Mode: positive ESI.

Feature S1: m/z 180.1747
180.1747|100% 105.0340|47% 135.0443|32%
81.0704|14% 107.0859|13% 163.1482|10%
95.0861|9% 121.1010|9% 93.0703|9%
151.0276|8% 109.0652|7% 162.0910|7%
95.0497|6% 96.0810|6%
The ion is C12H22N+. It comes off at 436 s.

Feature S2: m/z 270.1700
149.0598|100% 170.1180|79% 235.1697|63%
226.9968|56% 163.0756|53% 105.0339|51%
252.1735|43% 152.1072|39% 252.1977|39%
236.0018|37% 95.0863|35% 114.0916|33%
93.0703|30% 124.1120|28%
Ion formula probably C14H24NO4+. It comes off at 438 s.

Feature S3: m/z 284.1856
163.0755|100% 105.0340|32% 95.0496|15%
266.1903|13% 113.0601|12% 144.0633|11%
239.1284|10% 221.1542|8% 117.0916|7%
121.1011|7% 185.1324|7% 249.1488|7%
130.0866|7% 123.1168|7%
Likely formula C15H22O4 ([M+NH4]+, ion C15H26NO4+). Some main peaks are unassigned, so the spectrum may be mixed. It comes off at 442 s.

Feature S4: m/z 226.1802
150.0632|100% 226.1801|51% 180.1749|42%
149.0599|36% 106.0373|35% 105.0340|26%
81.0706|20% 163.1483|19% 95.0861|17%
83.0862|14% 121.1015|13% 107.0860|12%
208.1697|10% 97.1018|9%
The ion is C13H24NO2+. This scan alone may not settle the call. It comes off at 443 s.

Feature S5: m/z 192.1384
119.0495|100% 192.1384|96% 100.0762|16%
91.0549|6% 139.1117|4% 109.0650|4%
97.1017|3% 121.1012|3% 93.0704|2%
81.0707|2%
[M+H]+ of C12H17NO; best candidate, uncertain: DEET, CCN(CC)C(=O)c1cccc(C)c1. Class: Benzene and substituted derivatives. Confidence 0.58. It comes off at 446 s.
Candidates for C12H17NO [M+H]+, with the chance of each: DEET, CCN(CC)C(=O)c1cccc(C)c1 58%; N,N-diethyl-4-methylbenzamide, CCN(CC)C(=O)c1ccc(C)cc1 6%; N,N-diethyl-2-methylbenzamide, CCN(CC)C(=O)c1ccccc1C 4%; not listed 32%
Peak formulas, by exact mass: m/z 91.0549 C7H7+; m/z 100.0762 C5H10NO+; m/z 119.0495 C8H7O+; m/z 139.1117 C9H15O+; m/z 192.1384 C12H18NO+ (precursor)

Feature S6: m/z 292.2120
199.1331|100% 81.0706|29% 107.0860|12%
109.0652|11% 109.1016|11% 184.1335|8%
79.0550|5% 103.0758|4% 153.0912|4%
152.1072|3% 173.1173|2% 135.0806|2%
Ion formula probably C14H30NO5+. Confidence 0.69. It comes off at 447 s.
Peak formulas, by exact mass: m/z 79.0550 C6H7+; m/z 81.0706 C6H9+; m/z 103.0758 C5H11O2+; m/z 107.0860 C8H11+; m/z 109.0652 C7H9O+; m/z 109.1016 C8H13+; m/z 199.1331 C11H19O3+

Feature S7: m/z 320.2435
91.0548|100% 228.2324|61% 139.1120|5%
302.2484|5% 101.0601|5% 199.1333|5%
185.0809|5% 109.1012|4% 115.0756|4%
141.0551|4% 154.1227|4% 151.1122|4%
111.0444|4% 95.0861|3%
Formula candidates: C16H34NO5+ (75% of fragment height). If C16H34NO5+: fragment formulas: 228.2324 C14H30NO+, 141.0551 C7H9O3+, 139.1120 C9H15O+, 115.0756 C6H11O2+, 109.1012 C8H13+, 101.0601 C5H9O2+, 91.0548 C7H7+. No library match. It comes off at 450 s.

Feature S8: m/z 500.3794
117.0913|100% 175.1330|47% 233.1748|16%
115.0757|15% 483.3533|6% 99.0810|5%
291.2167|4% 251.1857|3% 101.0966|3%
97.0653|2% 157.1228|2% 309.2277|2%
Likely PPG (8), CC(O)COC(C)COC(C)COC(C)COC(C)COC(C)COC(C)COC(C)CO (C24H50O9, [M+NH4]+). Confidence 0.77. It comes off at 455 s.
Candidates for C24H50O9 [M+NH4]+, with the chance of each: PPG (8), CC(O)COC(C)COC(C)COC(C)COC(C)COC(C)COC(C)COC(C)CO 77%; OCCCOCCCOCCCOCCCOCCCOCCCOCCCOCCCO 5%; CC(O)COC(C)COC(C)COC(C)COCC(C)OCC(C)OCC(C)OCC(C)O 4%; not listed 14%
Peak formulas, by exact mass: m/z 99.0810 C6H11O+; m/z 115.0757 C6H11O2+; m/z 117.0913 C6H13O2+; m/z 175.1330 C9H19O3+; m/z 233.1748 C12H25O4+; m/z 483.3533 C24H51O9+

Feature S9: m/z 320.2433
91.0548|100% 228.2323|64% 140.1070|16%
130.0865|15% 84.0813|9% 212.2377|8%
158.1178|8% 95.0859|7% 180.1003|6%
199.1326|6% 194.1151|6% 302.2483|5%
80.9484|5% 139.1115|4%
Formula candidates: C16H34NO5+ (80% of fragment height). If C16H34NO5+: main product ions: 228.2323 C14H30NO+, 212.2377 C14H30N+, 158.1178 C8H16NO2+, 139.1115 C9H15O+, 95.0859 C7H11+, 91.0548 C7H7+. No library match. It comes off at 456 s.

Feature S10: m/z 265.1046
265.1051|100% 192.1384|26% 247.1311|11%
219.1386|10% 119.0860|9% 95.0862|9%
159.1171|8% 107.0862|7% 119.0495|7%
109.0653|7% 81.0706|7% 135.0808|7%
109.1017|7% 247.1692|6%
Ion formula probably C12H18NaO5+. This ion alone may not settle the call. Confidence 0.81. It comes off at 463 s.
Peak formulas, by exact mass: m/z 81.0706 C6H9+; m/z 95.0862 C7H11+; m/z 107.0862 C8H11+; m/z 109.0653 C7H9O+; m/z 109.1017 C8H13+; m/z 119.0495 C8H7O+; m/z 119.0860 C9H11+; m/z 135.0808 C9H11O+; m/z 265.1051 C12H18NaO5+ (precursor)

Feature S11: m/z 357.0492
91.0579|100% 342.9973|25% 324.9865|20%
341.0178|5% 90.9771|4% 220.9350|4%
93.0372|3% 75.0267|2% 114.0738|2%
Formula candidates: C15H18ClN2O2S2+ (42% of fragment height). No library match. It comes off at 465 s.

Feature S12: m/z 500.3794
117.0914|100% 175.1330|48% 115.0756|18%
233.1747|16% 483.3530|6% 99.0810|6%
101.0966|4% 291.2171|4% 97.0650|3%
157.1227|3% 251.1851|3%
Likely PPG (8), CC(O)COC(C)COC(C)COC(C)COC(C)COC(C)COC(C)COC(C)CO (C24H50O9, [M+NH4]+). Confidence 0.77. It comes off at 467 s.
Candidates for C24H50O9 [M+NH4]+, with the chance of each: PPG (8), CC(O)COC(C)COC(C)COC(C)COC(C)COC(C)COC(C)COC(C)CO 77%; OCCCOCCCOCCCOCCCOCCCOCCCOCCCOCCCO 5%; CC(O)COC(C)COC(C)COC(C)COCC(C)OCC(C)OCC(C)OCC(C)O 4%; not listed 14%
Peak formulas, by exact mass: m/z 99.0810 C6H11O+; m/z 115.0756 C6H11O2+; m/z 117.0914 C6H13O2+; m/z 175.1330 C9H19O3+; m/z 233.1747 C12H25O4+; m/z 483.3530 C24H51O9+

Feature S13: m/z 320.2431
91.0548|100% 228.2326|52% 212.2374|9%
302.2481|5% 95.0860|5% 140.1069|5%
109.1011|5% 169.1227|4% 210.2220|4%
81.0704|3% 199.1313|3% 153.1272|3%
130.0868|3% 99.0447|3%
Ion formula probably C16H34NO5+. The call may need more than this one scan. Confidence 0.72. It comes off at 469 s.
Peak formulas, by exact mass: m/z 91.0548 C7H7+; m/z 95.0860 C7H11+; m/z 109.1011 C8H13+; m/z 169.1227 C10H17O2+; m/z 212.2374 C14H30N+; m/z 228.2326 C14H30NO+

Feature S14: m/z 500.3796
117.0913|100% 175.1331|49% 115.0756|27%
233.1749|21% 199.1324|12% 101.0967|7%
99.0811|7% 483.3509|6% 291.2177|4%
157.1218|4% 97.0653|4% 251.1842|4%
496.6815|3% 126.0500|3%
Likely PPG (8), CC(O)COC(C)COC(C)COC(C)COC(C)COC(C)COC(C)COC(C)CO (C24H50O9, [M+NH4]+). Confidence 0.76. It comes off at 473 s.
Candidates for C24H50O9 [M+NH4]+, with the chance of each: PPG (8), CC(O)COC(C)COC(C)COC(C)COC(C)COC(C)COC(C)COC(C)CO 76%; OCCCOCCCOCCCOCCCOCCCOCCCOCCCOCCCO 5%; CC(O)COC(C)COC(C)COC(C)COCC(C)OCC(C)OCC(C)OCC(C)O 4%; not listed 15%
Peak formulas, by exact mass: m/z 99.0811 C6H11O+; m/z 101.0967 C6H13O+; m/z 115.0756 C6H11O2+; m/z 117.0913 C6H13O2+; m/z 175.1331 C9H19O3+; m/z 233.1749 C12H25O4+

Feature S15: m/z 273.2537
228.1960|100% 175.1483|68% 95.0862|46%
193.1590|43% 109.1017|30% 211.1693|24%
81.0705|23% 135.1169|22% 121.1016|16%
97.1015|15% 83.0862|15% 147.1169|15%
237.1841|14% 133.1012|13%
Neutral losses: C2H7N to 228.1960. By mass alone: 97.1015 C7H13+, 83.0862 C6H11+. Formula candidates: C15H33N2O2+ (72% of fragment height). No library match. It comes off at 474 s.

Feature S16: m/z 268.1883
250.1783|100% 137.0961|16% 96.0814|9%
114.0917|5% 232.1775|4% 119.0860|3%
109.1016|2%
Neutral losses: H2O to 250.1783. Formula candidates: C13H27NNaO3+ (75% of fragment height). Top candidate: [M+Na]+ of C13H27NO3. If C13H27NNaO3+: peaks explained: 250.1783 C13H25NNaO2+, 137.0961 C9H13O+, 114.0917 C6H12NO+, 96.0814 C6H10N+. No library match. It comes off at 474 s.

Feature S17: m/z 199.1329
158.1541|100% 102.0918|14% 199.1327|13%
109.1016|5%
The ion is C11H19O3+. This scan alone may not settle the call. Some main peaks are unassigned, so the spectrum may be mixed. It comes off at 476 s.

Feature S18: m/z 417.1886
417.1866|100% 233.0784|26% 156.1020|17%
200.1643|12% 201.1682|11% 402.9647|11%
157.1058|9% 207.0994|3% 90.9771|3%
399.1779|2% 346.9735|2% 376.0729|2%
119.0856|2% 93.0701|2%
By mass alone: 119.0856 C9H11+, 93.0701 C7H9+. No formula scored well. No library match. It comes off at 477 s.

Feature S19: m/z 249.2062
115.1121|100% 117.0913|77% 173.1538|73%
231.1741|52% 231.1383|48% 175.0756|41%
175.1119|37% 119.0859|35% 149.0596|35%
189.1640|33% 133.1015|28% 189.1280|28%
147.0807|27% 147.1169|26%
Likely formula C13H28O4 ([M+H]+, ion C13H29O4+). Class: Organooxygen compounds. Confidence 0.89. It comes off at 478 s.
Peak formulas, by exact mass: m/z 115.1121 C7H15O+; m/z 117.0913 C6H13O2+; m/z 119.0859 C9H11+; m/z 133.1015 C10H13+; m/z 147.1169 C11H15+; m/z 173.1538 C10H21O2+

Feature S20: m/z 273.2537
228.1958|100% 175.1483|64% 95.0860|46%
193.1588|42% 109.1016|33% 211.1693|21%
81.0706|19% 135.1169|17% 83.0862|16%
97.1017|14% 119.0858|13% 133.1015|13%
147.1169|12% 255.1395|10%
Neutral losses: C2H7N to 228.1958. By mass alone: 109.1016 C8H13+, 97.1017 C7H13+, 83.0862 C6H11+. Formula candidates: C15H33N2O2+ (68% of fragment height). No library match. It comes off at 479 s.

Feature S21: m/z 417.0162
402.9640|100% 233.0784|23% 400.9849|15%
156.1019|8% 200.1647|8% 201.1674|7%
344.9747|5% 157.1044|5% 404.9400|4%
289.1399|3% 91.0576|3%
Likely inorganic or metal-containing ion. Confidence 0.80. It comes off at 481 s.

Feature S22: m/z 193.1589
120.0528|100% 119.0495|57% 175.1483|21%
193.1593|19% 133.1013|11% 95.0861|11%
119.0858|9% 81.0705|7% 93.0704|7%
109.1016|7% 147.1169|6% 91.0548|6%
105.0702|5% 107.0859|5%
The ion is C13H21O+. May be an in-source fragment. It comes off at 482 s.

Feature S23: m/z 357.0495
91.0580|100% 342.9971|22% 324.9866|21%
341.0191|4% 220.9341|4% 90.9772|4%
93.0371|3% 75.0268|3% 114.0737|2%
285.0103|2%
Formula candidates: C15H18ClN2O2S2+ (53% of fragment height). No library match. It comes off at 482 s.

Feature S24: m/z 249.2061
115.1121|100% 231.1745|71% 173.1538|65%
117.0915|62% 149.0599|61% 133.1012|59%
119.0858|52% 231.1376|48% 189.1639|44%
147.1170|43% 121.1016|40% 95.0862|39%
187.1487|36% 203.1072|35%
Likely formula C13H28O4 ([M+H]+, ion C13H29O4+). It comes off at 484 s.

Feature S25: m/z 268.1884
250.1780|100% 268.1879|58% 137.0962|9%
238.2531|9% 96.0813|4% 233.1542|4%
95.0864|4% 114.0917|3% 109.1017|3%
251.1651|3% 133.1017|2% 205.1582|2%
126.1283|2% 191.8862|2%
Neutral losses: H2O to 250.1780. Formula candidates: C13H27NNaO3+ (66% of fragment height). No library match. It comes off at 487 s.

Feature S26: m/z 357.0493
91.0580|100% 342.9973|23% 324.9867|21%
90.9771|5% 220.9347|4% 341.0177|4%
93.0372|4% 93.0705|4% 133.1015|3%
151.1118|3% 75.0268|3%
Formula candidates: C15H18ClN2O2S2+ (52% of fragment height). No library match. It comes off at 488 s.

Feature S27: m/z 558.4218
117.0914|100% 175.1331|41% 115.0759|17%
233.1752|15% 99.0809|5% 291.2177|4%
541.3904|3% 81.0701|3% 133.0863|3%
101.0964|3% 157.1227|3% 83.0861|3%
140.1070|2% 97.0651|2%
[M+NH4]+ of C27H56O10; best candidate, uncertain: PPG (9), CC(O)COC(C)COC(C)COC(C)COC(C)COC(C)COC(C)COC(C)COC(C)CO. Class: Organooxygen compounds. Confidence 0.67. It comes off at 491 s.
Candidates for C27H56O10 [M+NH4]+, with the chance of each: PPG (9), CC(O)COC(C)COC(C)COC(C)COC(C)COC(C)COC(C)COC(C)COC(C)CO 67%; not listed 33%
Peak formulas, by exact mass: m/z 99.0809 C6H11O+; m/z 115.0759 C6H11O2+; m/z 117.0914 C6H13O2+; m/z 175.1331 C9H19O3+; m/z 233.1752 C12H25O4+

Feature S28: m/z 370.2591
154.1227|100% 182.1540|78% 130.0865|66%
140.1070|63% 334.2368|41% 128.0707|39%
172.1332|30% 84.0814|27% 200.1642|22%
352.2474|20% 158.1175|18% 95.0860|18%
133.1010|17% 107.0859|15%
Ion formula probably C20H36NO5+. This scan alone may not settle the call. Confidence 0.84. It comes off at 492 s.
Peak formulas, by exact mass: m/z 84.0814 C5H10N+; m/z 95.0860 C7H11+; m/z 107.0859 C8H11+; m/z 128.0707 C6H10NO2+; m/z 130.0865 C6H12NO2+; m/z 133.1010 C10H13+; m/z 140.1070 C8H14NO+; m/z 154.1227 C9H16NO+; m/z 158.1175 C8H16NO2+; m/z 172.1332 C9H18NO2+; m/z 182.1540 C11H20NO+

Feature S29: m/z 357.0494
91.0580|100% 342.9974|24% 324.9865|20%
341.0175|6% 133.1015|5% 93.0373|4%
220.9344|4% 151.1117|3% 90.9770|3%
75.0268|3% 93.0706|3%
Formula candidates: C15H18ClN2O2S2+ (51% of fragment height). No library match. It comes off at 494 s.

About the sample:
Mass spectrometer: Q Exactive
Run type: blank
Title: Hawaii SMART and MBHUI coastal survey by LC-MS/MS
Tags: DOM, Hawaii, Non-targeted LC-MS/MS
